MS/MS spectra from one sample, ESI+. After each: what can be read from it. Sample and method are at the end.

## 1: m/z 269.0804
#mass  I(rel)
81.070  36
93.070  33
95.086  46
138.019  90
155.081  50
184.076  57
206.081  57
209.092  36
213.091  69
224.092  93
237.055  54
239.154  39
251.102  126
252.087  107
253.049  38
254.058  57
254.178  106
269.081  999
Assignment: Reads as calcium adduct ion (CaC10H17N2O4+). Confidence 0.55. It comes off at 622 s.

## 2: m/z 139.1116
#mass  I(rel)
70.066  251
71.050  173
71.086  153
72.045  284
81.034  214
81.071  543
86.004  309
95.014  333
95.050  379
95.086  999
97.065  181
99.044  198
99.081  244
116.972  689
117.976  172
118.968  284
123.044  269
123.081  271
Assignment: Losses from the precursor: C3H6 to 97.065, C5H8 to 71.050. Small ions: 123.081 C8H11O+, 99.081 C6H11O+, 97.065 C6H9O+, 95.086 C7H11+, 95.050 C6H7O+, 81.071 C6H9+, 81.034 C5H5O+. It comes off at 623 s.

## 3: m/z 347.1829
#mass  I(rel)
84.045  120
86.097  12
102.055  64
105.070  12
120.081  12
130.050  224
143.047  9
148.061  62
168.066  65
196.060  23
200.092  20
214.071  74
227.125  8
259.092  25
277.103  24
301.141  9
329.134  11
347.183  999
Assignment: Small ions: 168.066 C8H10NO3+, 148.061 C5H10NO4+, 130.050 C5H8NO3+, 120.081 C8H10N+, 105.070 C8H9+, 102.055 C4H8NO2+, 84.045 C4H6NO+. It comes off at 624 s.

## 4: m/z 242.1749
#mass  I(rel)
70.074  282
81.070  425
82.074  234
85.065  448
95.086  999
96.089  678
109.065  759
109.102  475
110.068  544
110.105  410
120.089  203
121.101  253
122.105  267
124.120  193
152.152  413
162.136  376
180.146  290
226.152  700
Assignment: Likely formula C13H20O3 ([M+NH4]+, ion C13H24NO3+). Some main peaks are unassigned, so the spectrum may be mixed. It comes off at 624 s.

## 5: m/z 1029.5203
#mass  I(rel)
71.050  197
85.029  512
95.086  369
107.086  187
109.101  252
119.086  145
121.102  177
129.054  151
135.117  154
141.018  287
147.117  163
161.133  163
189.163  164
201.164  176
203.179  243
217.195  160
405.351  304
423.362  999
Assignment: Small ions: 161.133 C12H17+, 147.117 C11H15+, 141.018 C6H5O4+, 135.117 C10H15+, 129.054 C6H9O3+, 121.102 C9H13+, 119.086 C9H11+, 109.101 C8H13+, 107.086 C8H11+, 95.086 C7H11+, 85.029 C4H5O2+. It comes off at 626 s.

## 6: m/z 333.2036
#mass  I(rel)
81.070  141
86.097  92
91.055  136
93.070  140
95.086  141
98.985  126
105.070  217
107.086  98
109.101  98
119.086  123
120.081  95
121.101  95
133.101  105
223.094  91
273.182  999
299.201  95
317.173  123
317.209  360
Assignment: Ion formula probably C18H30NaO4+. This ion alone may not settle the call. Confidence 0.86. It comes off at 627 s.
Peaks: 317.173 C17H26NaO4+ (loss of CH4); 273.182 C16H26NaO2+ (loss of C2H4O2); 223.094 C10H16NaO4+; 133.101 C10H13+; 121.101 C9H13+; 119.086 C9H11+; 109.101 C8H13+; 107.086 C8H11+; 105.070 C8H9+; 95.086 C7H11+; 93.070 C7H9+; 91.055 C7H7+; 81.070 C6H9+

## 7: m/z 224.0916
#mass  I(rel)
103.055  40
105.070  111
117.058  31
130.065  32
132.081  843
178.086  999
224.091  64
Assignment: [M+H]+ of C11H13NO4; best candidate, uncertain: 2-(carboxymethylamino)-3-phenylpropanoic acid, O=C(O)CNC(Cc1ccccc1)C(=O)O. Likely class: Carboxylic acids and derivatives. Confidence 0.52. It comes off at 628 s.
Peaks: 224.091 C11H14NO4+ (precursor); 178.086 C10H12NO2+ (loss of CH2O2); 132.081 C9H10N+ (loss of C2H4O4); 105.070 C8H9+; 103.055 C8H7+
Structure candidates for C11H13NO4 [M+H]+, most likely first: 52% 2-(carboxymethylamino)-3-phenylpropanoic acid, O=C(O)CNC(Cc1ccccc1)C(=O)O; 48% something else

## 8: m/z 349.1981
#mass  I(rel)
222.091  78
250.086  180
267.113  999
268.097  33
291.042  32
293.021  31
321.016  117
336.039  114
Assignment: No annotation. It comes off at 628 s.

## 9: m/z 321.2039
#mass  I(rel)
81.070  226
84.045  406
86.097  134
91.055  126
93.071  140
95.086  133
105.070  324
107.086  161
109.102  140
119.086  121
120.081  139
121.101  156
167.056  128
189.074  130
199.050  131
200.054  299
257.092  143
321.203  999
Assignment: Small ions: 121.101 C9H13+, 120.081 C8H10N+, 119.086 C9H11+, 109.102 C8H13+, 107.086 C8H11+, 105.070 C8H9+, 95.086 C7H11+, 93.071 C7H9+, 91.055 C7H7+, 86.097 C5H12N+, 84.045 C4H6NO+, 81.070 C6H9+. It comes off at 629 s.

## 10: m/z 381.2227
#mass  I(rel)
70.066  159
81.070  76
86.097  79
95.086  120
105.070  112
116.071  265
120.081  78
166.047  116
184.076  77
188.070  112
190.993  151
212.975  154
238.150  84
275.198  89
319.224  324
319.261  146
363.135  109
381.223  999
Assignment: Ranked ion formulas (unconfirmed): C16H33N2O8+ 0.49. Small ions: 120.081 C8H10N+, 116.071 C5H10NO2+, 105.070 C8H9+, 95.086 C7H11+, 86.097 C5H12N+, 81.070 C6H9+, 70.066 C4H8N+. It comes off at 632 s.

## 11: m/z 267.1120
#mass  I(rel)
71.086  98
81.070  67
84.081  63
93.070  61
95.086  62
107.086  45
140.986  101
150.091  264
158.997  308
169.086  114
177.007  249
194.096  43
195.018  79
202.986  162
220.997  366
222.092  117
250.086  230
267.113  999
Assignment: Losses from the precursor: NH3 to 250.086, CH3NO to 222.092. Small ions: 150.091 C9H12NO+, 107.086 C8H11+, 95.086 C7H11+, 93.070 C7H9+, 84.081 C5H10N+, 81.070 C6H9+. It comes off at 632 s.

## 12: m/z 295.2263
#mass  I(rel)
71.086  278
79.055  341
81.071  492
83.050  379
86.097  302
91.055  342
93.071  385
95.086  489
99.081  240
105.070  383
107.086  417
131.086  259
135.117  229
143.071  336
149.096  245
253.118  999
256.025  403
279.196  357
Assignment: Small ions: 149.096 C10H13O+, 143.071 C7H11O3+, 135.117 C10H15+, 107.086 C8H11+, 105.070 C8H9+, 99.081 C6H11O+, 95.086 C7H11+, 93.071 C7H9+, 91.055 C7H7+, 86.097 C5H12N+, 83.050 C5H7O+, 79.055 C6H7+. It comes off at 633 s.

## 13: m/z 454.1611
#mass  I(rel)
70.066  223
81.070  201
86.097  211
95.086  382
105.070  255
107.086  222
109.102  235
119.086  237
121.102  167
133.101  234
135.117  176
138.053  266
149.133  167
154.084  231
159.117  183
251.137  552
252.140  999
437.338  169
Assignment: Likely formula C18H29N3O7S ([M+Na]+, ion C18H29N3NaO7S+). This scan alone may not settle the call. Confidence 0.71. It comes off at 634 s.
Peaks: 252.140 C12H23NNaOS+; 251.137 C11H20N2NaO3+; 159.117 C12H15+; 154.084 C6H13NNaO2+; 149.133 C11H17+; 138.053 C5H9NNaO2+; 135.117 C10H15+; 133.101 C10H13+; 121.102 C9H13+; 119.086 C9H11+; 109.102 C8H13+; 107.086 C8H11+; 105.070 C8H9+; 95.086 C7H11+; 86.097 C5H12N+; 81.070 C6H9+; 70.066 C4H8N+

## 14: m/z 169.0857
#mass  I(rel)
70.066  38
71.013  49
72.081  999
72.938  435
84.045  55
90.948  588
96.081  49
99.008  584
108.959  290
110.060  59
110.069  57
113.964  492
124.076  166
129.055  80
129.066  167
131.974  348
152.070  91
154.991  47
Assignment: Ion formula probably C9H13O3+. The call may need more than this one scan. Some main peaks are unassigned, so the spectrum may be mixed. It comes off at 634 s.

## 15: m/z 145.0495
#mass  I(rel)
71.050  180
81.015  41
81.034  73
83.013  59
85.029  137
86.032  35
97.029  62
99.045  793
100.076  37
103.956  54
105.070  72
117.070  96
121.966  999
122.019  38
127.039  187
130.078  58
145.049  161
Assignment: The ion is C6H9O4+. Confidence 1.00. It comes off at 637 s.
Peaks: 145.049 C6H9O4+ (precursor); 127.039 C6H7O3+ (loss of H2O); 99.045 C5H7O2+ (loss of CH2O2); 97.029 C5H5O2+ (loss of CH4O2); 85.029 C4H5O2+ (loss of C2H4O2); 83.013 C4H3O2+ (loss of C2H6O2); 81.034 C5H5O+ (loss of CH2O2 + H2O); 71.050 C4H7O+ (loss of C2H2O3)

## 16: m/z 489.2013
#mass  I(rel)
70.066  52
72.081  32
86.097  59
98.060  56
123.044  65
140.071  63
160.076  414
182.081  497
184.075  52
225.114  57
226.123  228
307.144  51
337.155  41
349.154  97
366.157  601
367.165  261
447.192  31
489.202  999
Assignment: Ranked ion formulas (unconfirmed): C20H33N4O8S+ 0.12. Small ions: 160.076 C10H10NO+, 140.071 C7H10NO2+, 123.044 C7H7O2+, 98.060 C5H8NO+, 86.097 C5H12N+, 72.081 C4H10N+. It comes off at 638 s.

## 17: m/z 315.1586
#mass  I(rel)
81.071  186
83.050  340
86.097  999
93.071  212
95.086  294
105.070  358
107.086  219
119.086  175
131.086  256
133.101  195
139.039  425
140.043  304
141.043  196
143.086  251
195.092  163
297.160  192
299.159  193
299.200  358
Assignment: Small ions: 143.086 C11H11+, 139.039 C7H7O3+, 133.101 C10H13+, 131.086 C10H11+, 119.086 C9H11+, 107.086 C8H11+, 105.070 C8H9+, 95.086 C7H11+, 93.071 C7H9+, 86.097 C5H12N+. It comes off at 639 s.

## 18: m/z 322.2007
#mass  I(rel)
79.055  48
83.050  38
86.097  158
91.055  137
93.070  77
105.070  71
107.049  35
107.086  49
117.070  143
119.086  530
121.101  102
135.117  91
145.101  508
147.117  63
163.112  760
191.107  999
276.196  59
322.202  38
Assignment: Likely CFA-L-isoleucine, CCC1C=C(C(=O)NC(C(=O)O)C(C)CC)C2CCC(=O)C2C1 or a close isomer (C18H27NO4, [M+H]+). Confidence 0.89. It comes off at 640 s.
Peaks: 322.202 C18H28NO4+ (precursor); 276.196 C17H26NO2+ (loss of CH2O2); 191.107 C12H15O2+; 163.112 C11H15O+; 147.117 C11H15+; 145.101 C11H13+; 135.117 C10H15+; 121.101 C9H13+; 119.086 C9H11+; 117.070 C9H9+; 107.086 C8H11+; 105.070 C8H9+; 93.070 C7H9+; 91.055 C7H7+; 86.097 C5H12N+; 79.055 C6H7+
Structure candidates for C18H27NO4 [M+H]+, most likely first: 89% CFA-L-isoleucine, CCC1C=C(C(=O)NC(C(=O)O)C(C)CC)C2CCC(=O)C2C1; 11% something else

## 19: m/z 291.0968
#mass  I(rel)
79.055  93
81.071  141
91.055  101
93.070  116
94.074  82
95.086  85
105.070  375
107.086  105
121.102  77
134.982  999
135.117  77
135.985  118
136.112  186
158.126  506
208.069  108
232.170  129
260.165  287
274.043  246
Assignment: Small ions: 136.112 C9H14N+, 121.102 C9H13+, 107.086 C8H11+, 105.070 C8H9+, 95.086 C7H11+, 93.070 C7H9+, 81.071 C6H9+. It comes off at 646 s.

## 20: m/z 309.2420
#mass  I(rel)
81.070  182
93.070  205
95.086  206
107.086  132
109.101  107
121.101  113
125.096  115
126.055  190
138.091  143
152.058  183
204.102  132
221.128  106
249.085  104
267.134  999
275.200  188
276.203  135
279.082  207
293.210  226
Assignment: Likely formula C19H32O3 ([M+H]+, ion C19H33O3+). Some main peaks are unassigned, so the spectrum may be mixed. It comes off at 647 s.

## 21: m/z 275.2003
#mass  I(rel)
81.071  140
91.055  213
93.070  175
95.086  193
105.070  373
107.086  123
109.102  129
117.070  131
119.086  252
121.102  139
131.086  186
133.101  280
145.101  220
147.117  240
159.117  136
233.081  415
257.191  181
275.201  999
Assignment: Losses from the precursor: H2O to 257.191. Small ions: 159.117 C12H15+, 147.117 C11H15+, 145.101 C11H13+, 133.101 C10H13+, 131.086 C10H11+, 121.102 C9H13+, 119.086 C9H11+, 117.070 C9H9+, 109.102 C8H13+, 107.086 C8H11+, 105.070 C8H9+, 95.086 C7H11+, 93.070 C7H9+, 91.055 C7H7+. It comes off at 649 s.

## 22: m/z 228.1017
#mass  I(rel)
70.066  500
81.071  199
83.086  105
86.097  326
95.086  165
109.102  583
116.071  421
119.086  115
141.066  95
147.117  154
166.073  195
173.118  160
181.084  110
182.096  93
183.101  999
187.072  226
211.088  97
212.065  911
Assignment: Ion formula probably C14H14NO2+. The call may need more than this one scan. Some main peaks are unassigned, so the spectrum may be mixed. It comes off at 649 s.

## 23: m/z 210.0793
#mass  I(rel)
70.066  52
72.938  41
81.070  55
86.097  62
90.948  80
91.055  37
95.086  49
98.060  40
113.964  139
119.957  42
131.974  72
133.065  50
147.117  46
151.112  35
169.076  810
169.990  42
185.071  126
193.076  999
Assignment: Ion formula probably C7H16NO4S+. The call may need more than this one scan. It comes off at 650 s.

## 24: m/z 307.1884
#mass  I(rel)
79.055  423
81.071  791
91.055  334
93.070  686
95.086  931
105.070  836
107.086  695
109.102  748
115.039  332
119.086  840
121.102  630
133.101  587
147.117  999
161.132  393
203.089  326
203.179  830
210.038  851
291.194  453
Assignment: Small ions: 161.132 C12H17+, 121.102 C9H13+, 115.039 C5H7O3+, 109.102 C8H13+, 107.086 C8H11+, 105.070 C8H9+, 95.086 C7H11+, 93.070 C7H9+, 91.055 C7H7+, 81.071 C6H9+, 79.055 C6H7+. It comes off at 654 s.

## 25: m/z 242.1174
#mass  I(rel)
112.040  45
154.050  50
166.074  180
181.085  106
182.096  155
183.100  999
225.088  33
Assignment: Ion formula probably C15H16NO2+. The call may need more than this one scan. Some main peaks are unassigned, so the spectrum may be mixed. It comes off at 654 s.

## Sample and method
Sample origin: Streptomyces clavuligerus
Run details: strain: ATCC 27064
Data set: Streptomyces clavuligerus Lab
